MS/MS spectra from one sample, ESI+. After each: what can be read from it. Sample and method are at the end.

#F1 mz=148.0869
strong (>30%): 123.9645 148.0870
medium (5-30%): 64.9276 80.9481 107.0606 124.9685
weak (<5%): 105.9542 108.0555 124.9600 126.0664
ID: Tentative composition C8H10N3+. Eluted at 707 s.

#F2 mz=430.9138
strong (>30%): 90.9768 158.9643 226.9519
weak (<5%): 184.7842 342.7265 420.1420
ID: Probably not a sample metabolite as such: salt cluster ion, C6H6O12Na7+. Eluted at 708 s.

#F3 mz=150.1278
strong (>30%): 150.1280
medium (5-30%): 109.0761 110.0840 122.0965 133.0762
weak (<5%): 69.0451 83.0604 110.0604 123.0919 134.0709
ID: The ion is C10H16N+. Eluted at 708 s.

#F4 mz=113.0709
strong (>30%): 69.0452 [C3H5N2+ (loss of C2H4O)] 83.0606 [C4H7N2+ (loss of CH2O)] 113.0711 [C5H9N2O+ precursor]
medium (5-30%): 59.0609 [C2H7N2+ (loss of C3H2O)] 72.0812
weak (<5%): 55.0548 [C4H7+ (loss of CH2N2O)] 60.0448 [C2H6NO+ (loss of C3H3N)] 71.0497 [C4H7O+ (loss of CH2N2)] 71.0607 [C3H7N2+ (loss of C2H2O)] 72.9376
ID: C5H9N2O+; most likely C5H8N2O as [M+H]+. No structure assigned. Eluted at 708 s.
Chance of each structure for C5H8N2O [M+H]+: OCCn1ccnc1: 17%; something else: 83%

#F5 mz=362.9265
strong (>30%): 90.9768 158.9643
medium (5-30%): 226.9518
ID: Probably not a sample metabolite as such: salt cluster ion, C5H5O10Na6+. Eluted at 709 s.

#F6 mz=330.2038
strong (>30%): 124.0871 [C6H10N3+] 165.1138 [C8H13N4+] 207.1243 [C10H15N4O+]
medium (5-30%): 83.0606 [C4H7N2+] 148.0869 [C8H10N3+] 166.0977 [C8H12N3O+] 208.1271
weak (<5%): 125.0710 [C6H9N2O+] 166.1169 230.1407 [C12H16N5+]
ID: Tentative composition C16H24N7O+. This ion alone may not settle the call. Eluted at 710 s.

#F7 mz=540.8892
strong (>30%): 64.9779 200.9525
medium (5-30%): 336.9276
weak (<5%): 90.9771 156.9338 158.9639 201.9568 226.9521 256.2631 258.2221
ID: Reads as inorganic or metal-containing ion. Eluted at 710 s.

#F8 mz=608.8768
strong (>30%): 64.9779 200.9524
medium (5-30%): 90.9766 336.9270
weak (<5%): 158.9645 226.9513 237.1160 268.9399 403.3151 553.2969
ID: Reads as inorganic or metal-containing ion. Eluted at 711 s.

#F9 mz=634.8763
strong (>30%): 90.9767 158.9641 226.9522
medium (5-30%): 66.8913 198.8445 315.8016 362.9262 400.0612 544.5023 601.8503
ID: Reads as inorganic or metal-containing ion. Eluted at 711 s.

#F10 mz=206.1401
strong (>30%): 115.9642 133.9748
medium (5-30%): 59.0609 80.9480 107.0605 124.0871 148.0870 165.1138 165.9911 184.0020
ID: The ion is C10H16N5+. Some main peaks are unassigned, so the spectrum may be mixed. Eluted at 712 s.

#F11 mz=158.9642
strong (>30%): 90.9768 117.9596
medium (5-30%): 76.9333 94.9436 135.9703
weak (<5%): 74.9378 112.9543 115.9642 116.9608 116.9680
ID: Reads as inorganic or metal-containing ion. Eluted at 713 s.

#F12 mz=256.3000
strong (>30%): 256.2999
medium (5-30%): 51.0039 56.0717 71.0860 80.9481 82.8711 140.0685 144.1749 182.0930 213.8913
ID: Tentative composition C17H38N+. This scan alone may not settle the call. Eluted at 713 s.

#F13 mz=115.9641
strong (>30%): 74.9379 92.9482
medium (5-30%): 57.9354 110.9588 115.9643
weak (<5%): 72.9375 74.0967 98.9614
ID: Reads as inorganic or metal-containing ion. Eluted at 713 s.

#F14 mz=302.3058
strong (>30%): 302.3057 [C18H40NO2+ precursor]
medium (5-30%): 88.0758 [C4H10NO+] 102.0917 [C5H12NO+] 106.0509 111.8518 224.0926 233.1311 256.2641 [C16H34NO+ (loss of C2H6O)]
ID: Tentative composition C18H40NO2+. Eluted at 714 s.
Chance of each structure for C18H36O2 [M+NH4]+: stearic acid, CCCCCCCCCCCCCCCCCC(=O)O: 30%; something else: 70%

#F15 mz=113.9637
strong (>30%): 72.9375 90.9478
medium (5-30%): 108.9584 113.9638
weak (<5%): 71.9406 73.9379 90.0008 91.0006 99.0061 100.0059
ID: Probably not a sample metabolite as such: iron adduct ion, FeC2H4NO+. Eluted at 714 s.

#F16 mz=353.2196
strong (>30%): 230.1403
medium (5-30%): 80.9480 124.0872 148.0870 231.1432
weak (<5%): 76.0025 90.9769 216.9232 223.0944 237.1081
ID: Probably not a sample metabolite as such: magnesium adduct ion, MgC13H35N3O4S+. This scan alone may not settle the call. Eluted at 714 s.

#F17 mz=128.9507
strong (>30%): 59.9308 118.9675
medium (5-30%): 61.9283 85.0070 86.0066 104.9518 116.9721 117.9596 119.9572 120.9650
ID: Reads as inorganic or metal-containing ion. Eluted at 715 s.

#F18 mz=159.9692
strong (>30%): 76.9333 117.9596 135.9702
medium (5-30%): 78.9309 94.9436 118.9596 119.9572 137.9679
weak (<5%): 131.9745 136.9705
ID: Reads as inorganic or metal-containing ion. Eluted at 715 s.

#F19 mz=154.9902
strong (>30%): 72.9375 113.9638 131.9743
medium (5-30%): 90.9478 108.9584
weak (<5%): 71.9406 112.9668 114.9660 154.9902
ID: Reads as inorganic or metal-containing ion. Eluted at 716 s.

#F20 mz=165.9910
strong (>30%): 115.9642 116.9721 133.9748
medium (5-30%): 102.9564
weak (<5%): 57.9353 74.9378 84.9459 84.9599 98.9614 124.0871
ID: Reads as inorganic or metal-containing ion. Eluted at 716 s.

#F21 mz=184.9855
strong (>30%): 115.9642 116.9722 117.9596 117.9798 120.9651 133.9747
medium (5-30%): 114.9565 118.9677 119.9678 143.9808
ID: Reads as inorganic or metal-containing ion. Eluted at 717 s.

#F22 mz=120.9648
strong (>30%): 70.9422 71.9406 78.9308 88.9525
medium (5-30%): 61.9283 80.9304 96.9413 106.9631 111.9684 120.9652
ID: Reads as inorganic or metal-containing ion. Eluted at 717 s.

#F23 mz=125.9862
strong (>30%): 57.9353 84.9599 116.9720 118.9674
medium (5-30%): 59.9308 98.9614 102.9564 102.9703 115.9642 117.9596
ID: Reads as inorganic or metal-containing ion. Eluted at 717 s.

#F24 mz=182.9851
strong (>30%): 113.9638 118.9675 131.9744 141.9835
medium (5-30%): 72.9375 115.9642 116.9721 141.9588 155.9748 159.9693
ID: Reads as inorganic or metal-containing ion. Eluted at 718 s.

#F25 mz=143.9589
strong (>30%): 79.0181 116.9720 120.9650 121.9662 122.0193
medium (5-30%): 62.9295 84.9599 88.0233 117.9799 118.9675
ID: Reads as inorganic or metal-containing ion. Eluted at 718 s.

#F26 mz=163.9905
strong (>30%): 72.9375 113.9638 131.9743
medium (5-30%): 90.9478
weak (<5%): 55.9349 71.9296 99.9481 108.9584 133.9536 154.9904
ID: Reads as inorganic or metal-containing ion. Eluted at 718 s.

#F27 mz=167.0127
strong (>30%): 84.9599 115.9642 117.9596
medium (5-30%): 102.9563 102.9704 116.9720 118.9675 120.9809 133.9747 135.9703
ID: Reads as inorganic or metal-containing ion. Eluted at 719 s.

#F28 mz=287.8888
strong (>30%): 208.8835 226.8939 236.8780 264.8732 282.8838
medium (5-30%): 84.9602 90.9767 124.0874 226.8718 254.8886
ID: Reads as inorganic or metal-containing ion. Eluted at 719 s.

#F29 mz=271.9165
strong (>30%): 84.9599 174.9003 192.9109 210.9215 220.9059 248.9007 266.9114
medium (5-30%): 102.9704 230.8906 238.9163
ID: Reads as inorganic or metal-containing ion. Eluted at 721 s.

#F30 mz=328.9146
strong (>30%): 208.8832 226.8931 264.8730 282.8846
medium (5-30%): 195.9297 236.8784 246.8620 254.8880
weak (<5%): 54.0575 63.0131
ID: Reads as inorganic or metal-containing ion. Eluted at 721 s.

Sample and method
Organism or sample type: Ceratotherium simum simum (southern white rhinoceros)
MS platform: Q Exactive
Preparation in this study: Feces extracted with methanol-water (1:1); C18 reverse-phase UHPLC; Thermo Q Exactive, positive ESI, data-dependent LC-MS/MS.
This injection: extract: methanol-water (1:1); method: C18 reverse phase, positive ESI, Q Exactive; health: healthy; material: feces; latitude and longitude as deposited: 32.88 N, 117.23 W; sex: female; setting: zoo
Dataset: SD Zoo - Rhino fecal samples 2019
Tags: Rhino, fecal
MassIVE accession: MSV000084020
